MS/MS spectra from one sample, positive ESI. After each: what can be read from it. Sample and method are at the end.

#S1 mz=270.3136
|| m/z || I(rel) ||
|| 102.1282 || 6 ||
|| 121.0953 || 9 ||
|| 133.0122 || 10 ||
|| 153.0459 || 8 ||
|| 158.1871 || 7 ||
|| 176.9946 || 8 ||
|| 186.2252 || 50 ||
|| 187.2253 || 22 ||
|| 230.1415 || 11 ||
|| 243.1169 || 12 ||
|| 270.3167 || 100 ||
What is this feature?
Composition C18H40N+; not identified further. This scan alone may not settle the call. Some main peaks are unassigned, so the spectrum may be mixed. RT = 369 s

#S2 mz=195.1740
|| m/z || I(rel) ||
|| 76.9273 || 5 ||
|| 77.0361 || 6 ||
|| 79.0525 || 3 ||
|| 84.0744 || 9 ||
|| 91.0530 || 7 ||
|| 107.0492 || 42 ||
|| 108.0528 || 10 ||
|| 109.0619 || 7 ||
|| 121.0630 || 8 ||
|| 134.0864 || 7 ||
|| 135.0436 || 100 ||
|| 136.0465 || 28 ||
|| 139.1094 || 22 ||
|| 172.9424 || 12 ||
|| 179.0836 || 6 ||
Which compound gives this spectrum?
Composition C13H23O+; not identified further. This scan alone may not settle the call. Some main peaks are unassigned, so the spectrum may be mixed. RT = 372 s

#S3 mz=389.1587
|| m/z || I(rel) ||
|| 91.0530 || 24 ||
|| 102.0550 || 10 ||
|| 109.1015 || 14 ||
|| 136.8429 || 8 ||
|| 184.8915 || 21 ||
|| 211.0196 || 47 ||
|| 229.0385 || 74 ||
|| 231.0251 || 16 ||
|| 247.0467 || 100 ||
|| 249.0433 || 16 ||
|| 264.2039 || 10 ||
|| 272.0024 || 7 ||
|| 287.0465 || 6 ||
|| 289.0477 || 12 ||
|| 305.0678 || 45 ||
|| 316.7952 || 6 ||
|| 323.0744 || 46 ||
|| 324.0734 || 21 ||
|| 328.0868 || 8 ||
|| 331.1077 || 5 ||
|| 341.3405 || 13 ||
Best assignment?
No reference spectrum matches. No confident formula. Low-mass fragments fit 109.1015 C8H13+, 102.0550 C4H8NO2+. RT = 381 s

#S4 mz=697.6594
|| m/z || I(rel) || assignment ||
|| 90.9777 || 7 ||  ||
|| 109.0286 || 7 || C6H5O2+ ||
|| 140.0690 || 9 ||  ||
|| 158.9671 || 7 ||  ||
|| 184.8900 || 8 ||  ||
|| 200.9496 || 7 ||  ||
|| 226.9561 || 10 ||  ||
|| 246.9554 || 7 ||  ||
|| 264.2735 || 10 ||  ||
|| 264.9266 || 14 ||  ||
|| 266.9329 || 8 ||  ||
|| 284.3359 || 8 ||  ||
|| 294.8500 || 8 ||  ||
|| 301.0027 || 7 ||  ||
|| 344.8249 || 7 ||  ||
|| 359.1524 || 15 ||  ||
|| 360.3233 || 100 || C22H43NNaO+ ||
|| 361.3325 || 30 ||  ||
|| 363.0096 || 7 ||  ||
|| 363.2178 || 8 ||  ||
|| 425.1757 || 7 ||  ||
|| 433.3160 || 8 ||  ||
|| 457.0210 || 7 ||  ||
|| 552.8780 || 6 ||  ||
|| 562.9719 || 6 ||  ||
|| 582.4522 || 8 ||  ||
|| 582.7780 || 8 ||  ||
|| 636.2224 || 7 ||  ||
Identity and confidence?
Composition C44H86N2NaO2+; not identified further. This scan alone may not settle the call. RT = 384 s

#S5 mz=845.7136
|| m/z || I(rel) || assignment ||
|| 90.9770 || 5 ||  ||
|| 138.0540 || 5 || C7H8NO2+ ||
|| 184.0740 || 100 || C5H15NO4P+ ||
|| 185.0812 || 7 || C9H13O4+ ||
|| 204.0864 || 19 ||  ||
|| 205.0897 || 4 ||  ||
|| 232.9070 || 5 ||  ||
|| 250.8739 || 4 ||  ||
|| 302.1363 || 4 || C10H25NO7P+ ||
|| 310.9255 || 5 ||  ||
|| 343.0530 || 6 ||  ||
|| 348.9804 || 5 ||  ||
|| 366.1366 || 6 ||  ||
|| 377.2484 || 6 || C26H33O2+ ||
|| 454.3217 || 6 ||  ||
|| 524.3644 || 4 ||  ||
|| 561.4899 || 5 ||  ||
|| 616.6037 || 5 || C41H78NO2+ ||
|| 700.7833 || 5 ||  ||
|| 704.8096 || 4 ||  ||
|| 775.0441 || 5 ||  ||
|| 780.5616 || 4 ||  ||
|| 783.5902 || 5 ||  ||
|| 792.5734 || 6 ||  ||
|| 826.6552 || 4 ||  ||
|| 842.5027 || 5 ||  ||
|| 843.6252 || 5 ||  ||
|| 845.7148 || 7 || precursor ||
What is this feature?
Composition C48H98N2O7P+; not identified further. This scan alone may not settle the call. RT = 387 s

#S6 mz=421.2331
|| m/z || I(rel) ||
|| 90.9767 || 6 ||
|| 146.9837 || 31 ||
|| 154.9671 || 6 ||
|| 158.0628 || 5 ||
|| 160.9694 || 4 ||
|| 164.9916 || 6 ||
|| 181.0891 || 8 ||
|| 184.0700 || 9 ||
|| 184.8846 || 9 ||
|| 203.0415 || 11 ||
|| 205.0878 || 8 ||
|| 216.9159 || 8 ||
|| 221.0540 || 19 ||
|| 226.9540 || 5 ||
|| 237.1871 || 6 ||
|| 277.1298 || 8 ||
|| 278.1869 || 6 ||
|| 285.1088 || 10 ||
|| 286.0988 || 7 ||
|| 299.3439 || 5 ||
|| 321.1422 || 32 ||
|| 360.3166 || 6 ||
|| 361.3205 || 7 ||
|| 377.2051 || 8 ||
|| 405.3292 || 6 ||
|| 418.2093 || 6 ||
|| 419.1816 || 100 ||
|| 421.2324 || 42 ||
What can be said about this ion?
Composition C18H39NaO7P+; not identified further. RT = 388 s

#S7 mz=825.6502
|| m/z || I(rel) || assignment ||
|| 86.0950 || 4 ||  ||
|| 125.0002 || 6 || C2H6O4P+ ||
|| 146.9821 || 3 ||  ||
|| 162.0757 || 3 ||  ||
|| 184.0738 || 100 || C5H15NO4P+ ||
|| 215.0473 || 3 ||  ||
|| 394.8784 || 2 ||  ||
|| 404.9253 || 3 ||  ||
|| 415.1369 || 2 ||  ||
|| 415.9329 || 3 ||  ||
|| 416.8616 || 3 ||  ||
|| 446.9023 || 3 ||  ||
|| 549.8468 || 2 ||  ||
|| 585.5008 || 3 ||  ||
|| 620.5897 || 3 ||  ||
|| 624.5576 || 2 ||  ||
|| 640.5959 || 7 ||  ||
|| 640.6436 || 2 ||  ||
|| 641.6034 || 5 ||  ||
|| 642.5883 || 5 ||  ||
|| 643.5961 || 12 ||  ||
|| 764.5981 || 5 || C45H83NO6P+ ||
|| 765.5932 || 3 ||  ||
|| 766.5645 || 13 ||  ||
|| 767.5798 || 7 ||  ||
|| 768.5926 || 5 ||  ||
|| 823.6762 || 3 ||  ||
|| 825.6481 || 6 || precursor ||
What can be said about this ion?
Ion formula probably C47H90N2O7P+. RT = 390 s

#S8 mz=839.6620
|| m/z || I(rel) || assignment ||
|| 90.9755 || 11 ||  ||
|| 125.0029 || 7 ||  ||
|| 158.9652 || 11 ||  ||
|| 184.0726 || 100 || C5H15NO4P+ ||
|| 207.9927 || 12 || C9H5O4P+• ||
|| 226.9501 || 29 ||  ||
|| 282.2843 || 7 ||  ||
|| 294.9435 || 13 ||  ||
|| 310.9278 || 7 ||  ||
|| 430.9257 || 8 ||  ||
|| 437.2650 || 7 ||  ||
|| 453.3299 || 7 ||  ||
|| 474.7394 || 7 ||  ||
|| 494.0039 || 8 ||  ||
|| 503.0426 || 7 ||  ||
|| 654.6178 || 23 || C44H80NO2+ ||
|| 656.6025 || 31 ||  ||
|| 657.6111 || 18 ||  ||
|| 679.4381 || 7 ||  ||
|| 776.6149 || 7 ||  ||
|| 778.6088 || 24 || C46H85NO6P+ ||
|| 779.5938 || 7 || C46H84O7P+ ||
|| 779.6415 || 14 || C46H88N2O5P+ ||
|| 780.5865 || 28 || C45H83NO7P+ ||
|| 781.5877 || 28 || C44H82N2O7P+ ||
|| 782.6083 || 10 ||  ||
|| 837.6816 || 19 ||  ||
|| 839.6659 || 20 || precursor ||
Which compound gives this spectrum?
Likely formula C48H88NO7P ([M+NH4]+, ion C48H92N2O7P+). RT = 391 s

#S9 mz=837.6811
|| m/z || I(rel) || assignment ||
|| 90.9762 || 10 ||  ||
|| 124.9993 || 20 || C2H6O4P+ ||
|| 144.0589 || 5 ||  ||
|| 147.9894 || 5 ||  ||
|| 168.0644 || 7 || C8H10NO3+ ||
|| 184.0728 || 100 || C5H15NO4P+ ||
|| 185.0796 || 8 ||  ||
|| 186.0815 || 14 ||  ||
|| 201.9618 || 5 ||  ||
|| 226.9516 || 18 ||  ||
|| 264.2706 || 5 ||  ||
|| 362.9244 || 15 ||  ||
|| 396.9793 || 5 ||  ||
|| 406.7427 || 5 ||  ||
|| 524.3230 || 5 ||  ||
|| 602.5818 || 7 ||  ||
|| 604.4933 || 5 ||  ||
|| 654.6012 || 20 ||  ||
|| 656.5950 || 37 || C43H78NO3+ ||
|| 656.8428 || 5 ||  ||
|| 657.6097 || 7 ||  ||
|| 700.4319 || 6 ||  ||
|| 720.5867 || 8 ||  ||
|| 766.5809 || 5 ||  ||
|| 778.6132 || 29 || C46H85NO6P+ ||
|| 779.6413 || 7 || C46H88N2O5P+ ||
|| 780.5885 || 43 ||  ||
|| 781.5865 || 20 ||  ||
Annotation?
Tentatively the lipid SM 44:4;O2 (C49H93N2O6P, [M+H]+). RT = 393 s

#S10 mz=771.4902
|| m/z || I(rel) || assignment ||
|| 82.0739 || 5 ||  ||
|| 86.0968 || 6 || C5H12N+ ||
|| 101.0702 || 6 || C4H9N2O+ ||
|| 120.9674 || 4 ||  ||
|| 140.0681 || 5 ||  ||
|| 146.9817 || 3 ||  ||
|| 166.0620 || 5 || C5H13NO3P+ ||
|| 184.0741 || 100 || C5H15NO4P+ ||
|| 187.0862 || 4 ||  ||
|| 226.9515 || 37 ||  ||
|| 252.2706 || 4 ||  ||
|| 264.2659 || 6 ||  ||
|| 357.2761 || 6 || C19H37N2O4+ ||
|| 358.2799 || 6 ||  ||
|| 360.2808 || 4 ||  ||
|| 402.1665 || 4 ||  ||
|| 430.9051 || 4 ||  ||
|| 437.2620 || 3 ||  ||
|| 489.3831 || 4 ||  ||
|| 565.5593 || 6 ||  ||
|| 587.5100 || 4 ||  ||
|| 587.5494 || 4 ||  ||
|| 588.5485 || 4 ||  ||
|| 627.5574 || 6 ||  ||
|| 726.7351 || 3 ||  ||
|| 727.9391 || 3 ||  ||
|| 769.5747 || 6 ||  ||
|| 771.4890 || 26 || precursor ||
Which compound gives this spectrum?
Tentatively the lipid PS 34:5 (C40H68NO10P, [M+NH4]+). RT = 396 s

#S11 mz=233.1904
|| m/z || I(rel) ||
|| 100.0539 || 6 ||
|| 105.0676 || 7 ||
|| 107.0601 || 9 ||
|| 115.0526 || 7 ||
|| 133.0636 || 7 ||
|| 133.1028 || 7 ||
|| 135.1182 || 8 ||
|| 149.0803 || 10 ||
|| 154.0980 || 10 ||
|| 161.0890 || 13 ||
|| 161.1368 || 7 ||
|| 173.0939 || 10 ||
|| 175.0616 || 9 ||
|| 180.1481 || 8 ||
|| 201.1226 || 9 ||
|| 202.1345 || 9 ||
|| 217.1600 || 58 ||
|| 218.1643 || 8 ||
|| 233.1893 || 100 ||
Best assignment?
Composition C16H25O+; not identified further. This scan alone may not settle the call. RT = 396 s

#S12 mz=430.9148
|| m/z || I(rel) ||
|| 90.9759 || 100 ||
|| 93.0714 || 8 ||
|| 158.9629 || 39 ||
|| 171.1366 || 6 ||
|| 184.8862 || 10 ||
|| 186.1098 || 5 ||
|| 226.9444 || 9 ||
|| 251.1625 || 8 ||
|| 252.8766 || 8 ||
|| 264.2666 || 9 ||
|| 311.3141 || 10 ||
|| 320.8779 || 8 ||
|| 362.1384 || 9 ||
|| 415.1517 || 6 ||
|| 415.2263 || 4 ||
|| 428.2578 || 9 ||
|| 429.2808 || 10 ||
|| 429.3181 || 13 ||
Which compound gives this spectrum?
Likely inorganic or metal-containing ion. This scan alone may not settle the call. RT = 400 s

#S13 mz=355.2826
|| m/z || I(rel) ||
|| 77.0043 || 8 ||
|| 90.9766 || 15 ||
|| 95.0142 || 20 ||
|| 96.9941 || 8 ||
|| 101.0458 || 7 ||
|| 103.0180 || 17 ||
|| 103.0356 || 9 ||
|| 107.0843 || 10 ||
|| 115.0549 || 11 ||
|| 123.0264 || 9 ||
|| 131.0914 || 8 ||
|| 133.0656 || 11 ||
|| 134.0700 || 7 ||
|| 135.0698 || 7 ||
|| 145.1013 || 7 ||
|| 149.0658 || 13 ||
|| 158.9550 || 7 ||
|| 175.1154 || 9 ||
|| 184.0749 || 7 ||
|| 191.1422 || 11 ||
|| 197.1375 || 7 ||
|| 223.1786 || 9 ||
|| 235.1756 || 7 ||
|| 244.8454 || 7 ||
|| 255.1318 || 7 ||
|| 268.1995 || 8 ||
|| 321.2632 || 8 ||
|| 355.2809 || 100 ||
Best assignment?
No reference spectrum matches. No confident formula. Low-mass fragments fit 145.1013 C11H13+, 115.0549 C9H7+. RT = 402 s

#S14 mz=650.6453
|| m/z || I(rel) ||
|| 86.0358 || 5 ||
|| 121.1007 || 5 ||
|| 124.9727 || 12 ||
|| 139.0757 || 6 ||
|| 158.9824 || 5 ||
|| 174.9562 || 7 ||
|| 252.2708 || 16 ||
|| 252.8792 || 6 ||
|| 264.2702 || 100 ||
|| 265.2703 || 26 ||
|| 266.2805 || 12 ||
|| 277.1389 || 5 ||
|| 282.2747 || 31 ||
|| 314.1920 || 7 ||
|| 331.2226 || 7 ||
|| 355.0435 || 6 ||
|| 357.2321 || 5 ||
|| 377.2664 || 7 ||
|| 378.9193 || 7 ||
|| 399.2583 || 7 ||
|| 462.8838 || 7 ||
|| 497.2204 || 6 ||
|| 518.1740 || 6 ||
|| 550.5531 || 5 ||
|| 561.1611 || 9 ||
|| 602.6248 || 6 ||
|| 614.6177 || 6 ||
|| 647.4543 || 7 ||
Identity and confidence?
Ion formula probably C42H84NO3+. RT = 402 s

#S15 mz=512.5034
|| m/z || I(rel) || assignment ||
|| 82.9429 || 2 ||  ||
|| 83.0635 || 3 ||  ||
|| 88.0755 || 5 || C4H10NO+ ||
|| 102.0936 || 7 ||  ||
|| 106.9489 || 2 ||  ||
|| 122.9382 || 3 ||  ||
|| 158.9649 || 3 ||  ||
|| 161.1200 || 2 ||  ||
|| 170.9811 || 2 ||  ||
|| 181.1609 || 2 ||  ||
|| 196.9669 || 3 ||  ||
|| 228.2303 || 7 ||  ||
|| 230.2522 || 4 ||  ||
|| 255.2307 || 3 ||  ||
|| 256.2643 || 61 || C16H34NO+ ||
|| 257.2674 || 25 ||  ||
|| 274.2748 || 8 || C16H36NO2+ ||
|| 275.2758 || 3 ||  ||
|| 283.2643 || 100 || C18H35O2+ ||
|| 284.2643 || 16 ||  ||
|| 285.2693 || 3 ||  ||
|| 311.2986 || 4 ||  ||
|| 343.8641 || 2 ||  ||
|| 397.3695 || 3 ||  ||
|| 432.2601 || 2 ||  ||
|| 442.2972 || 3 ||  ||
|| 510.3694 || 3 ||  ||
|| 512.5038 || 54 || precursor ||
Annotation?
Composition C32H66NO3+; not identified further. This scan alone may not settle the call. RT = 404 s

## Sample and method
Source: Cutibacterium acnes
Mass spectrometer: maXis
Preparation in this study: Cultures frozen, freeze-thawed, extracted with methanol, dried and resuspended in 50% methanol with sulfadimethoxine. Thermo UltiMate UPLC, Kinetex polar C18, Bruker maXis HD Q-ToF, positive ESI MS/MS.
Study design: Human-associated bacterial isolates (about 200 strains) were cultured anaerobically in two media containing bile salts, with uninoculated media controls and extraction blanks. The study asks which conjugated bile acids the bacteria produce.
Material: bacterial culture
Time: 72 h anaerobic incubation
Medium: fecal culture medium with bile salts
Extract: methanol
Strain: Propionibacterium acnes HL110PA4
Method: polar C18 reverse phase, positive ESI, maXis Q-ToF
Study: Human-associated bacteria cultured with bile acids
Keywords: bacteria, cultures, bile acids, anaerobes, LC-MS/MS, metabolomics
